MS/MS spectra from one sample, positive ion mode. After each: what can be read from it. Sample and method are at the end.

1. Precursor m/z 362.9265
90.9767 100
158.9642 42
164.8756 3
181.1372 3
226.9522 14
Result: Probably not a sample metabolite as such: salt cluster ion, C5H5O10Na6+. Estimated probability 0.94. Retention 9.2 min.

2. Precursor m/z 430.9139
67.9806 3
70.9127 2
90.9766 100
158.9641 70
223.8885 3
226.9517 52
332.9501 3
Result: Probably not a sample metabolite as such: salt cluster ion, C6H6O12Na7+. Estimated probability 0.84. Retention 9.1 min.

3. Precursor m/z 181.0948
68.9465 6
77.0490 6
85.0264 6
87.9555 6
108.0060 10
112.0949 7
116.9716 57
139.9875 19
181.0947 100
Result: Composition C7H14N2NaO2+; not identified further. A better scan would help confirm this. Retention 9.4 min.

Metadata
Source given for the study: environmental samples
Instrument: Q Exactive
Sample: method: C18 reversed-phase, positive mode, Q Exactive DDA; material: soil
Project: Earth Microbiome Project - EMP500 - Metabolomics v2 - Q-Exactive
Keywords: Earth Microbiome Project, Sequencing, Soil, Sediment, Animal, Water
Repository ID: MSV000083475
